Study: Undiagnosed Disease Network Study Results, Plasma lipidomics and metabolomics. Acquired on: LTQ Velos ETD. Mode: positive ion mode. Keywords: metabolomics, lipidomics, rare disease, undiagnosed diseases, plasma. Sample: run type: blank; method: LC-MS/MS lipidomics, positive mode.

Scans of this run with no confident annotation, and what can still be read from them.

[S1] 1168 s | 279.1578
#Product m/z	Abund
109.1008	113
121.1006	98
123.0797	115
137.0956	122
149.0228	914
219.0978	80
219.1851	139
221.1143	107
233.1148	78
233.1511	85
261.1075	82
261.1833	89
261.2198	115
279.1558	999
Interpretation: Assigned ions: 149.0228 C8H5O3+, 137.0956 C9H13O+, 123.0797 C8H11O+, 109.1008 C8H13+. Likely formula C16H22O4 ([M+H]+, ion C16H23O4+).
Chance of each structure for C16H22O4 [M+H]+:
- Dibutyl phthalate, CCCCOC(=O)c1ccccc1C(=O)OCCCC (16%)
- Octyl hydrogen phthalate, CCCCCCCCOC(=O)c1ccccc1C(=O)O (12%)
- Diisobutyl phthalate, CC(C)COC(=O)c1ccccc1C(=O)OCC(C)C (4%)
- none of these (68%)

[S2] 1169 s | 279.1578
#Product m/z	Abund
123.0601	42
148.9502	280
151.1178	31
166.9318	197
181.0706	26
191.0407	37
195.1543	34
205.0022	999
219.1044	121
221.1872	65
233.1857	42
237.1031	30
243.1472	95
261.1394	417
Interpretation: Ion formula C16H23O4+; adduct and structure open. A better scan would help confirm this. Some main peaks are unassigned, so the spectrum may be mixed.

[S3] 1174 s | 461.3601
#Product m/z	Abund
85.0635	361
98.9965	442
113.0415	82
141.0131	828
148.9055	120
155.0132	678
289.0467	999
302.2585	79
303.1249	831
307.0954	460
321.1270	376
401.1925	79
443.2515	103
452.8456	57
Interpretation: Best ion formula, uncertain: C29H49O4+. A better scan would help confirm this. Some main peaks are unassigned, so the spectrum may be mixed.

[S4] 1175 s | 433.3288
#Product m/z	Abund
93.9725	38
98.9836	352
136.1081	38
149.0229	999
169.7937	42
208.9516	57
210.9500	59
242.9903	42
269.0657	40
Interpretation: Best ion formula, uncertain: C27H45O4+.
Chance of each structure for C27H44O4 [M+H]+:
- 2-O-decyl 1-O-nonyl benzene-1,2-dicarboxylate, CCCCCCCCCCOC(=O)c1ccccc1C(=O)OCCCCCCCCC (16%)
- none of these (84%)

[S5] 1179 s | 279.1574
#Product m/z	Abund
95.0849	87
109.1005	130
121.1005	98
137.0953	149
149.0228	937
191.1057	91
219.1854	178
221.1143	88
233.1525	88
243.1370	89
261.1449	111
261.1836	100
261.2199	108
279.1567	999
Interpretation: Assigned ions: 149.0228 C8H5O3+, 137.0953 C9H13O+, 121.1005 C9H13+, 109.1005 C8H13+. Likely formula C16H22O4 ([M+H]+, ion C16H23O4+).
Chance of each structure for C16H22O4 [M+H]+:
- Dibutyl phthalate, CCCCOC(=O)c1ccccc1C(=O)OCCCC (16%)
- Octyl hydrogen phthalate, CCCCCCCCOC(=O)c1ccccc1C(=O)O (6%)
- none of these (78%)

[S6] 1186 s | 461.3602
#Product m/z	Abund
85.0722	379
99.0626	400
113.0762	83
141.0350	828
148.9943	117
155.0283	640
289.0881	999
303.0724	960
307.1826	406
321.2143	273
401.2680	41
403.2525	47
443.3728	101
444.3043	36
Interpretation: Best ion formula, uncertain: C29H49O4+. A better scan would help confirm this. Some main peaks are unassigned, so the spectrum may be mixed.

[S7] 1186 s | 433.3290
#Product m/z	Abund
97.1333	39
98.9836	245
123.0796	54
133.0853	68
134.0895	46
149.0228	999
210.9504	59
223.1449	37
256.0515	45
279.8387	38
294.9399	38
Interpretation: Best ion formula, uncertain: C27H45O4+.
Chance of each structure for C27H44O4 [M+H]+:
- 2-O-decyl 1-O-nonyl benzene-1,2-dicarboxylate, CCCCCCCCCCOC(=O)c1ccccc1C(=O)OCCCCCCCCC (16%)
- none of these (84%)

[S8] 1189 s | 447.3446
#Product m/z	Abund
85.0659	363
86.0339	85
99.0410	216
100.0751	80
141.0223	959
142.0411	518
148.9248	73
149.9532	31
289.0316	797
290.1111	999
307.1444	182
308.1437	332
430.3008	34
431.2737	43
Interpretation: Best ion formula, uncertain: C28H47O4+. A better scan would help confirm this. Some main peaks are unassigned, so the spectrum may be mixed.

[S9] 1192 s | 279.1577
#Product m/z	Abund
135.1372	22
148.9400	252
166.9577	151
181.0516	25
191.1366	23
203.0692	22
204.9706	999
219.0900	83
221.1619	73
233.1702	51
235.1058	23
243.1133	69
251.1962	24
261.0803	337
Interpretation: Ion formula C16H23O4+; adduct and structure open. A better scan would help confirm this. Some main peaks are unassigned, so the spectrum may be mixed.

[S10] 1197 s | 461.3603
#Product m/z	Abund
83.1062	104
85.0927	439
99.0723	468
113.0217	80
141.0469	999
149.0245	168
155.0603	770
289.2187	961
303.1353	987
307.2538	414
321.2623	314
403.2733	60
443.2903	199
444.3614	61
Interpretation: Best ion formula, uncertain: C29H49O4+. A better scan would help confirm this. Some main peaks are unassigned, so the spectrum may be mixed.

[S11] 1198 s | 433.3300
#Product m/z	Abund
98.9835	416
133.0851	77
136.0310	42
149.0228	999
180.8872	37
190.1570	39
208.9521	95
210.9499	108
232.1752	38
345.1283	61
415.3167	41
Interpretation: Best ion formula, uncertain: C27H45O4+.
Chance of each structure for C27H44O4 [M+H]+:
- 2-O-decyl 1-O-nonyl benzene-1,2-dicarboxylate, CCCCCCCCCCOC(=O)c1ccccc1C(=O)OCCCCCCCCC (16%)
- none of these (84%)

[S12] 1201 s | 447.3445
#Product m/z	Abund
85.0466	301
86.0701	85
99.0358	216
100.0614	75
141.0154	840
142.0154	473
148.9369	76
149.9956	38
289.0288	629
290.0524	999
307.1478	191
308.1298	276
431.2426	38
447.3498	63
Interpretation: Best ion formula, uncertain: C28H47O4+. A better scan would help confirm this. Some main peaks are unassigned, so the spectrum may be mixed.

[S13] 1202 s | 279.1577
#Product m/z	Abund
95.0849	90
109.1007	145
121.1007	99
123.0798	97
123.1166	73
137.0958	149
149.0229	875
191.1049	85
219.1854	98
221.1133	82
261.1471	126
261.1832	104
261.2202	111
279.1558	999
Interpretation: Peaks explained: 261.1471 C16H21O3+, 149.0229 C8H5O3+, 137.0958 C9H13O+, 109.1007 C8H13+. Likely formula C16H22O4 ([M+H]+, ion C16H23O4+).
Chance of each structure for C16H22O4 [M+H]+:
- Dibutyl phthalate, CCCCOC(=O)c1ccccc1C(=O)OCCCC (16%)
- Octyl hydrogen phthalate, CCCCCCCCOC(=O)c1ccccc1C(=O)O (4%)
- bis(prop-1-ynyl) decanedioate, CC#COC(=O)CCCCCCCCC(=O)OC#CC (3%)
- none of these (77%)

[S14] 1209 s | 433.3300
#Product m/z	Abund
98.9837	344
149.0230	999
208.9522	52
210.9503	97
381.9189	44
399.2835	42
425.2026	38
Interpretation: Best ion formula, uncertain: C27H45O4+.
Chance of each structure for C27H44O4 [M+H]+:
- 2-O-decyl 1-O-nonyl benzene-1,2-dicarboxylate, CCCCCCCCCCOC(=O)c1ccccc1C(=O)OCCCCCCCCC (16%)
- none of these (84%)

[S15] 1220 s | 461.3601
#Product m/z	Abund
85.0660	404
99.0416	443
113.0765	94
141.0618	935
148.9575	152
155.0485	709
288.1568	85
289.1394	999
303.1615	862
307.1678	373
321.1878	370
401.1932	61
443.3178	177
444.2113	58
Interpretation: Best ion formula, uncertain: C29H49O4+. A better scan would help confirm this. Some main peaks are unassigned, so the spectrum may be mixed.

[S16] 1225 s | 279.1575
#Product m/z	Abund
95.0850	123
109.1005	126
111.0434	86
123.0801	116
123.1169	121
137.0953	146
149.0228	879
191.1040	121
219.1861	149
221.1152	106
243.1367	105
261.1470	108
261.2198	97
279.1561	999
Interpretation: Fragment formulas: 149.0228 C8H5O3+, 137.0953 C9H13O+, 123.1169 C9H15+, 123.0801 C8H11O+, 109.1005 C8H13+, 95.0850 C7H11+. Likely formula C16H22O4 ([M+H]+, ion C16H23O4+).
Chance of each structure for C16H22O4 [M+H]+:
- Dibutyl phthalate, CCCCOC(=O)c1ccccc1C(=O)OCCCC (16%)
- Octyl hydrogen phthalate, CCCCCCCCOC(=O)c1ccccc1C(=O)O (7%)
- Dibutyl terephthalate, CCCCOC(=O)c1ccc(C(=O)OCCCC)cc1 (6%)
- Diisobutyl phthalate, CC(C)COC(=O)c1ccccc1C(=O)OCC(C)C (4%)
- none of these (67%)

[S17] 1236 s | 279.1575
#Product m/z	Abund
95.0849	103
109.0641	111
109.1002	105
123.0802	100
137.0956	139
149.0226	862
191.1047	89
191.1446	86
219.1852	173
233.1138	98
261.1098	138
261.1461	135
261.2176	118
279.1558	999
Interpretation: Peaks explained: 149.0226 C8H5O3+, 137.0956 C9H13O+. Likely formula C16H22O4 ([M+H]+, ion C16H23O4+).
Chance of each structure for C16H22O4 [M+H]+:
- Dibutyl phthalate, CCCCOC(=O)c1ccccc1C(=O)OCCCC (16%)
- Octyl hydrogen phthalate, CCCCCCCCOC(=O)c1ccccc1C(=O)O (8%)
- Diisobutyl phthalate, CC(C)COC(=O)c1ccccc1C(=O)OCC(C)C (3%)
- none of these (73%)

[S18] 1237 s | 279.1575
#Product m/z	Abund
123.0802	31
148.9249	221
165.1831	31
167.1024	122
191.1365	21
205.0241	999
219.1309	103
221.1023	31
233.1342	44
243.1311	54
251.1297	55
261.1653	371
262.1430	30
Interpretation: Ion formula C16H23O4+; adduct and structure open. A better scan would help confirm this. Some main peaks are unassigned, so the spectrum may be mixed.

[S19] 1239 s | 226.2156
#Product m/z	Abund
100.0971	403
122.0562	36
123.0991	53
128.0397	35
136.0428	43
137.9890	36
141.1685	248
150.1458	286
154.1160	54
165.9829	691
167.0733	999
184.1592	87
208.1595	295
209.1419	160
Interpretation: Best ion formula, uncertain: C14H28NO+. A better scan would help confirm this. Some main peaks are unassigned, so the spectrum may be mixed.

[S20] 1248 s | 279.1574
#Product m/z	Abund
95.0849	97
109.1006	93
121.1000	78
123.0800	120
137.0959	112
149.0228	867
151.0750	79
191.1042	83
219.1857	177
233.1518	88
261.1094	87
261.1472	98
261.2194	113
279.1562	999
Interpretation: Peaks explained: 149.0228 C8H5O3+, 123.0800 C8H11O+. Likely formula C16H22O4 ([M+H]+, ion C16H23O4+).
Chance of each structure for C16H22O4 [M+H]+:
- Dibutyl phthalate, CCCCOC(=O)c1ccccc1C(=O)OCCCC (16%)
- Octyl hydrogen phthalate, CCCCCCCCOC(=O)c1ccccc1C(=O)O (6%)
- bis(prop-1-ynyl) decanedioate, CC#COC(=O)CCCCCCCCC(=O)OC#CC (4%)
- none of these (74%)

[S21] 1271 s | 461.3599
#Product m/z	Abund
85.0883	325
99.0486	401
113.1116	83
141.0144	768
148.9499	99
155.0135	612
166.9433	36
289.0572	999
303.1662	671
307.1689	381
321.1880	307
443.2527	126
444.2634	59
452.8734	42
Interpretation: Best ion formula, uncertain: C29H49O4+. A better scan would help confirm this. Some main peaks are unassigned, so the spectrum may be mixed.

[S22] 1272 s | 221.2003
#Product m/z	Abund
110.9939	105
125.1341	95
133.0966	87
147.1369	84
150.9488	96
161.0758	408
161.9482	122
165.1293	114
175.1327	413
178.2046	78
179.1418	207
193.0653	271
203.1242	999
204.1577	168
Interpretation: Unknown.

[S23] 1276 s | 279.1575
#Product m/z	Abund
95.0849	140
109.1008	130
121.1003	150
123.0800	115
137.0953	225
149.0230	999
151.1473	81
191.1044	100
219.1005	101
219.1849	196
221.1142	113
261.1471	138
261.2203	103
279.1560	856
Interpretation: Main product ions: 149.0230 C8H5O3+, 137.0953 C9H13O+, 121.1003 C9H13+, 95.0849 C7H11+. Likely formula C16H22O4 ([M+H]+, ion C16H23O4+).
Chance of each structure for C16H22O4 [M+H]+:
- Dibutyl phthalate, CCCCOC(=O)c1ccccc1C(=O)OCCCC (16%)
- Octyl hydrogen phthalate, CCCCCCCCOC(=O)c1ccccc1C(=O)O (9%)
- Diisobutyl phthalate, CC(C)COC(=O)c1ccccc1C(=O)OCC(C)C (4%)
- MEHP, CCCCC(CC)COC(=O)c1ccccc1C(=O)O (4%)
- none of these (67%)

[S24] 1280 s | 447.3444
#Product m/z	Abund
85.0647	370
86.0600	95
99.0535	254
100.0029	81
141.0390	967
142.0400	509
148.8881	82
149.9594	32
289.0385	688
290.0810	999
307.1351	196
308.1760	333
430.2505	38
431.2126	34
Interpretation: By mass alone: 100.0029 C3H2NO3+, 86.0600 C4H8NO+.

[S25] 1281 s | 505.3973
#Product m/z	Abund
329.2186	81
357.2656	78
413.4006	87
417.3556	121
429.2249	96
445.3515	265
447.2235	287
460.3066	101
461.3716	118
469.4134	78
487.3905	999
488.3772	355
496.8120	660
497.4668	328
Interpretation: Main product ions: 487.3905 C30H51N2O3+, 461.3716 C28H49N2O3+. Best ion formula, uncertain: C30H53N2O4+.

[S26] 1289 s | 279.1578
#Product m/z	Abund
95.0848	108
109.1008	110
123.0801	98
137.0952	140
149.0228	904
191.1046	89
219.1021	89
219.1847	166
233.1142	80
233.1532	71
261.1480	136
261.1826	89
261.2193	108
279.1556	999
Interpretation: Main product ions: 261.1480 C16H21O3+, 149.0228 C8H5O3+, 137.0952 C9H13O+, 123.0801 C8H11O+, 109.1008 C8H13+, 95.0848 C7H11+. Likely formula C16H22O4 ([M+H]+, ion C16H23O4+).
Chance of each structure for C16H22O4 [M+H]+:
- Dibutyl phthalate, CCCCOC(=O)c1ccccc1C(=O)OCCCC (16%)
- Dibutyl terephthalate, CCCCOC(=O)c1ccc(C(=O)OCCCC)cc1 (5%)
- Octyl hydrogen phthalate, CCCCCCCCOC(=O)c1ccccc1C(=O)O (4%)
- Diisobutyl phthalate, CC(C)COC(=O)c1ccccc1C(=O)OCC(C)C (4%)
- bis(prop-1-ynyl) decanedioate, CC#COC(=O)CCCCCCCCC(=O)OC#CC (3%)
- none of these (68%)

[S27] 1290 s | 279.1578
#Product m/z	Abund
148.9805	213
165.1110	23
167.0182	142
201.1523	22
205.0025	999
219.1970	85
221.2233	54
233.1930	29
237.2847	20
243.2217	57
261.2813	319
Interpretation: Ion formula C16H23O4+; adduct and structure open. A better scan would help confirm this. Some main peaks are unassigned, so the spectrum may be mixed.

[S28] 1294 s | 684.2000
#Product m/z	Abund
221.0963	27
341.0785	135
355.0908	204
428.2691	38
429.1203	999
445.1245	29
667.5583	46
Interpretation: Reads as siloxane background ion. A better scan would help confirm this.

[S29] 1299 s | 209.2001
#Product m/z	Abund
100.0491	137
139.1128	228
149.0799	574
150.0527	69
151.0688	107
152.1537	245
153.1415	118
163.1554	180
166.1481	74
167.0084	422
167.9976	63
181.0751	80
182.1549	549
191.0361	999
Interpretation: Not annotated.
